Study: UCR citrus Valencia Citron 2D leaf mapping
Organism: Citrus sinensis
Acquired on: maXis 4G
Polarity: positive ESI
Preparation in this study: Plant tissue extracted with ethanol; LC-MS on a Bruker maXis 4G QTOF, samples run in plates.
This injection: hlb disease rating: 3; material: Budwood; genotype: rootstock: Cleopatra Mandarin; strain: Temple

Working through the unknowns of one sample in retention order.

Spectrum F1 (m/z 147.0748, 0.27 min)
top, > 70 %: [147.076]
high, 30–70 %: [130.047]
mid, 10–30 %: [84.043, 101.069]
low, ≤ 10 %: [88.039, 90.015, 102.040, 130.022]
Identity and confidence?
Neutral losses: NH3 to 130.047, CH2O2 to 101.069. No formula scored well. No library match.

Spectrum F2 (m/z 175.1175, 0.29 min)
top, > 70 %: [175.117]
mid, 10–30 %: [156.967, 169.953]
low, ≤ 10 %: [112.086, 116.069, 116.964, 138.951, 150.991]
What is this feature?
Composition C6H15N4O2+; not identified further. A better scan would help confirm this.

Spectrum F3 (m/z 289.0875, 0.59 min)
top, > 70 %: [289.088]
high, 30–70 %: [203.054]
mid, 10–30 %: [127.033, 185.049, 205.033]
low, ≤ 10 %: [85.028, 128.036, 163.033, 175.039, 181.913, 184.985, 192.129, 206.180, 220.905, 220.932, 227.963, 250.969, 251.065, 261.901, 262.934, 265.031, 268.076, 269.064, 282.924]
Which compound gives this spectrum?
Composition C10H18NaO8+; not identified further. A better scan would help confirm this.

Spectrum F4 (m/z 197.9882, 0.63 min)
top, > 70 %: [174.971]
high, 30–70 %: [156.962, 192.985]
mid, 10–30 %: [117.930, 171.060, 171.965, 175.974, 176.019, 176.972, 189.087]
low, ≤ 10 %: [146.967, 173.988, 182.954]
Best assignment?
Likely inorganic or metal-containing ion. A better scan would help confirm this.

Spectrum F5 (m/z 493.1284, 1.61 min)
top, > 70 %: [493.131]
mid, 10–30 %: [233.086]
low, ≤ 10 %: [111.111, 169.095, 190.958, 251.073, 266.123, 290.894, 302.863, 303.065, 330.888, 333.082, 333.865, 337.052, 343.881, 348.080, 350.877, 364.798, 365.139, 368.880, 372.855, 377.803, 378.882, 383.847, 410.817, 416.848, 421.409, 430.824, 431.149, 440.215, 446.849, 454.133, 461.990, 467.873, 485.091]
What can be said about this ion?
Best ion formula, uncertain: C21H26NaO12+. A better scan would help confirm this.

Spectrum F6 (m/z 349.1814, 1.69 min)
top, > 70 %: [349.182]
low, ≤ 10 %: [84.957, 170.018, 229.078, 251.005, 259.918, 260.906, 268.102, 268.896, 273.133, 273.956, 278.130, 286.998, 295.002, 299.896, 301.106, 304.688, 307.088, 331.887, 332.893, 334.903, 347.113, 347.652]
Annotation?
Best ion formula, uncertain: C14H30NaO8+. Another ion of the same compound would help confirm this.

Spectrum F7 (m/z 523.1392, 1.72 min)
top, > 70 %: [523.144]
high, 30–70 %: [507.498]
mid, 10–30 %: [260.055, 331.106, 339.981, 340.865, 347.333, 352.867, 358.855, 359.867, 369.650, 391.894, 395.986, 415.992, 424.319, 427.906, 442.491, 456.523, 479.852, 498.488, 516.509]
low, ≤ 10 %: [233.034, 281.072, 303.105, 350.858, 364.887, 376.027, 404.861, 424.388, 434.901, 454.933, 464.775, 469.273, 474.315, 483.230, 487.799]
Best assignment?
Composition C22H28NaO13+; not identified further. A better scan would help confirm this. Much of the strong signal is not assigned to this ion.

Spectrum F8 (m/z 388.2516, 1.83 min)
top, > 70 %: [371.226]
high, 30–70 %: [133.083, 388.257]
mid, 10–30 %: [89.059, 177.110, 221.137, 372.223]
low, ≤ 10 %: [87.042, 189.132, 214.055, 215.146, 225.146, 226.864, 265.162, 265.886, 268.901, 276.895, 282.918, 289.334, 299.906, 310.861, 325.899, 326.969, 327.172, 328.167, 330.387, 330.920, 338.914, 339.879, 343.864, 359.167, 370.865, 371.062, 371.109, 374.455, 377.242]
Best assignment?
Best ion formula, uncertain: C16H38NO9+. A better scan would help confirm this.
Assigned peaks: 388.257: C16H38NO9+ (precursor) | 372.223: C15H34NO9+ (CH4 lost) | 371.226: C16H35O9+ (NH3 lost) | 89.059: C4H9O2+

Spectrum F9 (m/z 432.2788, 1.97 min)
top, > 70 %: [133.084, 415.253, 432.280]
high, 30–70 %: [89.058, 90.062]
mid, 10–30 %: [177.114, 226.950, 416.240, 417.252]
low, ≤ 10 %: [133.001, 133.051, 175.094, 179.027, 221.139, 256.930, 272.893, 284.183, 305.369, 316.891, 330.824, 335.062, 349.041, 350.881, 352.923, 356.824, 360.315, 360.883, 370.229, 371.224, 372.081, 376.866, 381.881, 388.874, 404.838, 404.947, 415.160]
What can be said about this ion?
Best ion formula, uncertain: C18H42NO10+. The call may need more than this one scan.

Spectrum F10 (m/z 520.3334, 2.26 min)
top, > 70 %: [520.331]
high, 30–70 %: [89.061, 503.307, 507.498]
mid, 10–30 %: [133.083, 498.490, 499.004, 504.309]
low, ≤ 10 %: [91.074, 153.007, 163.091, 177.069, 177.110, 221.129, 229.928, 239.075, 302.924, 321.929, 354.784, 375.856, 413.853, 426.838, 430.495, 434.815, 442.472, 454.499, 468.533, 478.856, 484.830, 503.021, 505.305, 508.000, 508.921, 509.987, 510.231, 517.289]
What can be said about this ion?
[M+NH4]+ of C22H46O12; best candidate, uncertain: undecaethylene glycol, OCCOCCOCCOCCOCCOCCOCCOCCOCCOCCOCCO.

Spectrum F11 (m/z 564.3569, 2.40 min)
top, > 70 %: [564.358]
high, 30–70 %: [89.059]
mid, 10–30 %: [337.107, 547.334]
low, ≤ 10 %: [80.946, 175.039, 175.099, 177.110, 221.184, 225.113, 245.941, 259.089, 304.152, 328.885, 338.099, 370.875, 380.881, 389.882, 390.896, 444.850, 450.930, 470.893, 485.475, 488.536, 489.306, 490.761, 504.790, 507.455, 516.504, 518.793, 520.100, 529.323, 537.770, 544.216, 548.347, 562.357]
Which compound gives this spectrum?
Neutral losses: H2O + NH3 to 529.323. No formula scored well. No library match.

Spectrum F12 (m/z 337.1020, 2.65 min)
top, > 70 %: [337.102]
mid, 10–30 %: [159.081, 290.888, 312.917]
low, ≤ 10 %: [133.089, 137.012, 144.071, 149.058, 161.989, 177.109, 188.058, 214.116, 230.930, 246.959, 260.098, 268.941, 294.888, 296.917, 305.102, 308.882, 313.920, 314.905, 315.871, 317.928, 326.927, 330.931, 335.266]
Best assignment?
Best ion formula, uncertain: C18H18NaO5+. A better scan would help confirm this.

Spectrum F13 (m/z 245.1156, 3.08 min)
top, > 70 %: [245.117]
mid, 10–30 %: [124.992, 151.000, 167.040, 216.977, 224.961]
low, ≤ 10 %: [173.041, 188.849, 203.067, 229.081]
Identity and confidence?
Composition C15H17O3+; not identified further. A better scan would help confirm this.

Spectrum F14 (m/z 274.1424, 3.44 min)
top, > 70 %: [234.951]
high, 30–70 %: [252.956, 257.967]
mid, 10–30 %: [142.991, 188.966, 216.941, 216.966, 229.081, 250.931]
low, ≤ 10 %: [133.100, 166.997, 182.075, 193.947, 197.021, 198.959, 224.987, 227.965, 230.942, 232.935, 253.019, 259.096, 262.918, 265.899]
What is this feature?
Best ion formula, uncertain: C16H20NO3+. A better scan would help confirm this. Much of the strong signal is not assigned to this ion.

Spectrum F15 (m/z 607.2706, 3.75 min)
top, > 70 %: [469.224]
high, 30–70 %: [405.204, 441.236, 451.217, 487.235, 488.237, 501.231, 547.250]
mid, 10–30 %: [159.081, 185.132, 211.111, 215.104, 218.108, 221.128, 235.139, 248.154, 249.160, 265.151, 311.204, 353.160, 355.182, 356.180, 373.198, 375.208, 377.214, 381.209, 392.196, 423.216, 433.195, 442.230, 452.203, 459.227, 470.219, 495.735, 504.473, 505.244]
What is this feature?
Best ion formula, uncertain: C31H43O12+. A better scan would help confirm this.
Assigned peaks: 547.250: C29H39O10+ (C2H4O2 lost) | 505.244: C27H37O9+ | 501.231: C24H37O11+ | 487.235: C27H35O8+ | 451.217: C20H35O11+ | 441.236: C19H37O11+ | 423.216: C26H31O5+ | 381.209: C17H33O9+ | 377.214: C18H33O8+ | 373.198: C22H29O5+ | 353.160: C18H25O7+ | 311.204: C14H31O7+ | 211.111: C15H15O+ | 185.132: C14H17+ | 159.081: C11H11O+

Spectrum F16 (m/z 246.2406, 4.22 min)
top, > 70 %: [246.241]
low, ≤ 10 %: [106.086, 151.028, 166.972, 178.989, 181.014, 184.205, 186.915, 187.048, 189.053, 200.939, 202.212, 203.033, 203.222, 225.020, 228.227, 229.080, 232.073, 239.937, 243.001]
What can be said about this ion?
Composition C14H32NO2+; not identified further. A better scan would help confirm this.
